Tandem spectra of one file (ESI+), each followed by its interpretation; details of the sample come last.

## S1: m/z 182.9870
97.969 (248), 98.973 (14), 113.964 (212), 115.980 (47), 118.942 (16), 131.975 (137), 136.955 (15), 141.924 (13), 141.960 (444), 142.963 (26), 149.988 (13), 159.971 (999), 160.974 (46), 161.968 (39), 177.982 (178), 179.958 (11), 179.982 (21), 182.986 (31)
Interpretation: Reads as inorganic or metal-containing ion. Estimated probability 0.80. RT 893 s.

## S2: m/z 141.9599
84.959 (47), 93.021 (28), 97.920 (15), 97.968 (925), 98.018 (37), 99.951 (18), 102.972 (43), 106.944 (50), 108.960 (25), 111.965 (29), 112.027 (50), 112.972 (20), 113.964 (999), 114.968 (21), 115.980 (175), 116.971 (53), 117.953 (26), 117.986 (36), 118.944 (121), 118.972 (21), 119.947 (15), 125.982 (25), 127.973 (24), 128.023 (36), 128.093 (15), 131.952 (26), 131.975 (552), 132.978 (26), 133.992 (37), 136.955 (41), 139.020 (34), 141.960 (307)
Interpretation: Reads as inorganic or metal-containing ion. Estimated probability 0.80. RT 893 s.

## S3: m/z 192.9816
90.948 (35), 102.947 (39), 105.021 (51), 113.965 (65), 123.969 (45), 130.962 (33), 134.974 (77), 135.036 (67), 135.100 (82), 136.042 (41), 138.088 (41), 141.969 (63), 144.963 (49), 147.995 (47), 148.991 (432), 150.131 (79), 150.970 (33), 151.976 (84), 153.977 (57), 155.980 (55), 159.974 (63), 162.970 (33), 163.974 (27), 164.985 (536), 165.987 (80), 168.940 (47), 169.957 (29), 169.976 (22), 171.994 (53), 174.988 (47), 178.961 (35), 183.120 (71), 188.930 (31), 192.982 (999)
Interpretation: Ion formula probably C5H5O6S+. A better scan would help confirm this. Estimated probability 0.81. RT 893 s.
Fragment ions: 192.982: C5H5O6S+ precursor; 164.985: C4H5O5S+ loss of CO; 162.970: C4H3O5S+ loss of CH2O; 150.970: C3H3O5S+ loss of C2H2O; 148.991: C4H5O4S+ loss of CO2; 134.974: C3H3O4S+ loss of C2H2O2

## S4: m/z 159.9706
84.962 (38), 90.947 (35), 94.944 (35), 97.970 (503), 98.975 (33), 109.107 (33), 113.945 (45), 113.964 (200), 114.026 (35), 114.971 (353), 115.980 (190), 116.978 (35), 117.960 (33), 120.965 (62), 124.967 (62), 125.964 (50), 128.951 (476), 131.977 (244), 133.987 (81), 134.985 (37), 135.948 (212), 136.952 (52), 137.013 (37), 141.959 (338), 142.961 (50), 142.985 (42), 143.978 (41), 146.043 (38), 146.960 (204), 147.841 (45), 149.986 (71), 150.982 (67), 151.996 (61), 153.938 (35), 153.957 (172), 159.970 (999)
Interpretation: Reads as inorganic or metal-containing ion. Estimated probability 0.80. RT 894 s.

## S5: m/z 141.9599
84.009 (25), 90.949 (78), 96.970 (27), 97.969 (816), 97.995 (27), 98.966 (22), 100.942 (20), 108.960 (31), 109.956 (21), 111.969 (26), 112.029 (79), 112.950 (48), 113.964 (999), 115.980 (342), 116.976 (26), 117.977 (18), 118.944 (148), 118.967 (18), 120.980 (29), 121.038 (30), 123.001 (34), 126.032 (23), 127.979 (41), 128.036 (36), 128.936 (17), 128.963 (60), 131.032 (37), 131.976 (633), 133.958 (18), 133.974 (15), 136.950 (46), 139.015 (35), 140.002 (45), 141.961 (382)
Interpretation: Reads as inorganic or metal-containing ion. Estimated probability 0.80. RT 894 s.

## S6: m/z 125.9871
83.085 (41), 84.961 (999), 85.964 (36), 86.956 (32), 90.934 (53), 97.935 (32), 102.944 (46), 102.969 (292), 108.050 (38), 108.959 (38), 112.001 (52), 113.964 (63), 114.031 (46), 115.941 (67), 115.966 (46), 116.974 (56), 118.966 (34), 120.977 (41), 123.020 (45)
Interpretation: Reads as inorganic or metal-containing ion. Estimated probability 0.80. RT 894 s.

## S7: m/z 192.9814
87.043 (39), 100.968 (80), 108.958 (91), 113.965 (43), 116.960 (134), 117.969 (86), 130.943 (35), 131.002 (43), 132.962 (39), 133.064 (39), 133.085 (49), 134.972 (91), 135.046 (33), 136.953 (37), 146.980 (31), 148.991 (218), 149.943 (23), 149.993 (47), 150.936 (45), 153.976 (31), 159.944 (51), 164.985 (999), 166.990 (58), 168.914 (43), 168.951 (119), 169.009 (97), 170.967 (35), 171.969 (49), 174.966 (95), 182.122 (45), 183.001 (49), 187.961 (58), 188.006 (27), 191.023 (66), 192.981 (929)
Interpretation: Ion formula probably C5H5O6S+. A better scan would help confirm this. Estimated probability 0.81. RT 895 s.
Fragment ions: 192.981: C5H5O6S+ precursor; 164.985: C4H5O5S+ loss of CO; 148.991: C4H5O4S+ loss of CO2; 108.958: CHO4S+ loss of C4H4O2; 100.968: C3HO2S+ loss of C2H4O4

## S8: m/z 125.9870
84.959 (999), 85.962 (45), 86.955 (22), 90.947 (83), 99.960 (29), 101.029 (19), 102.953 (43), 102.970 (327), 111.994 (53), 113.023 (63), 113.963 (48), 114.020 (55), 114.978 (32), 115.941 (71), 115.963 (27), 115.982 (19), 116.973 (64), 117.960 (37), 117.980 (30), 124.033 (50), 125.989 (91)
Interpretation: Reads as inorganic or metal-containing ion. A better scan would help confirm this. Estimated probability 0.76. RT 896 s.

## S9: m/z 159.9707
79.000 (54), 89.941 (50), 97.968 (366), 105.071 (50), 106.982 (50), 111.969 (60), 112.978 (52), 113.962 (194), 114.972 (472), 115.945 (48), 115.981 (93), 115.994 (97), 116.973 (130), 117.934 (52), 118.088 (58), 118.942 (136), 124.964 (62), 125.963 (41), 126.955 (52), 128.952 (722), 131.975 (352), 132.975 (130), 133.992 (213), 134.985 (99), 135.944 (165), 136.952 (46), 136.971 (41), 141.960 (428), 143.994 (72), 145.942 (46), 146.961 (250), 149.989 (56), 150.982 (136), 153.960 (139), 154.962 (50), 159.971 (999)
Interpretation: Reads as inorganic or metal-containing ion. Estimated probability 0.80. RT 896 s.

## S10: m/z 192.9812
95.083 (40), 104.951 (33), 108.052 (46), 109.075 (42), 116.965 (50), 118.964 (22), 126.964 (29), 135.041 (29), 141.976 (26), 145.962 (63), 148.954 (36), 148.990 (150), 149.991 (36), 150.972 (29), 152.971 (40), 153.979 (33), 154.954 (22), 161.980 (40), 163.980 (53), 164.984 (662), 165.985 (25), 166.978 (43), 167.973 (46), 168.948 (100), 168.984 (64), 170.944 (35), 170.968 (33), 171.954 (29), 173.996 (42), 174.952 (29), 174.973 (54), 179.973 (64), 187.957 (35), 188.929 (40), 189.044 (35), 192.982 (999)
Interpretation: Ion formula probably C5H5O6S+. A better scan would help confirm this. Estimated probability 0.81. RT 896 s.
Fragment ions: 192.982: C5H5O6S+ precursor; 164.984: C4H5O5S+ loss of CO; 150.972: C3H3O5S+ loss of C2H2O; 148.990: C4H5O4S+ loss of CO2; 148.954: C3HO5S+ loss of C2H4O; 116.965: C3HO3S+ loss of C2H4O3

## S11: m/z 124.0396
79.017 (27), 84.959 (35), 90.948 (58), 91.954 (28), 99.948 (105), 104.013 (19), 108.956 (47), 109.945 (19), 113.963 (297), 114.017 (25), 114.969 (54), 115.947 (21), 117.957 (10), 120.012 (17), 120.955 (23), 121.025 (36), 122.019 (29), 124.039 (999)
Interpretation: Reads as inorganic or metal-containing ion. Estimated probability 0.80. RT 897 s.

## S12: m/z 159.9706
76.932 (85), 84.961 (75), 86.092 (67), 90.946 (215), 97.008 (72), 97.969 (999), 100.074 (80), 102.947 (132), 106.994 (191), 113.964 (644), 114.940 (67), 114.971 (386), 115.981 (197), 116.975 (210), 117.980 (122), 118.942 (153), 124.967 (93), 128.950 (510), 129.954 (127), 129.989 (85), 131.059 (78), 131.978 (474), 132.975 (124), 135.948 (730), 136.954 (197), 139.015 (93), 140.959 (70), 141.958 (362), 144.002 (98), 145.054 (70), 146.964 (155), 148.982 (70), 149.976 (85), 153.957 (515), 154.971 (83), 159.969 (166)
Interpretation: Reads as inorganic or metal-containing ion. Estimated probability 0.80. RT 897 s.

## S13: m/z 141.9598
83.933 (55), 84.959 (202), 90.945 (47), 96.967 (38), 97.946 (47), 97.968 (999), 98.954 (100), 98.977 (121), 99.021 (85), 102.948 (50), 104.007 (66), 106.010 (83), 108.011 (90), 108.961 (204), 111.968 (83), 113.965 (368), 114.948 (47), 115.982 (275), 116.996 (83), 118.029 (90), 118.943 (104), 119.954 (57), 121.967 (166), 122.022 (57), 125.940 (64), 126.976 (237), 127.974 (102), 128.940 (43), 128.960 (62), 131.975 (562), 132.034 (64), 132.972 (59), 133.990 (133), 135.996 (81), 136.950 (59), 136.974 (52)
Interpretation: Reads as inorganic or metal-containing ion. A better scan would help confirm this. Estimated probability 0.78. RT 897 s.

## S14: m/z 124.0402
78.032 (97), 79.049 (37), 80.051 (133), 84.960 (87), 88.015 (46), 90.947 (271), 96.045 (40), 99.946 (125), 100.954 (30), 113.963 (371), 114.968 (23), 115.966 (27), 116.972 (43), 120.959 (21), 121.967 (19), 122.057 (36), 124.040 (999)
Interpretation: Reads as inorganic or metal-containing ion. A better scan would help confirm this. Estimated probability 0.78. RT 902 s.

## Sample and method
Organism or sample type: Mus musculus
Instrument: maXis
Preparation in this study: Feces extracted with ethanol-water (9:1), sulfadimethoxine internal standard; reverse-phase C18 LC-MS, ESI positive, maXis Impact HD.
Material: feces
Treatment: high-fat diet
Time: 11 months
Strain: C57Bl/6
Extract: ethanol-water (9:1)
Genotype: Cd8a knockout
Method: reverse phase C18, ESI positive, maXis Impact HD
Health: obese, CD8KO
Antibiotics: none
Study: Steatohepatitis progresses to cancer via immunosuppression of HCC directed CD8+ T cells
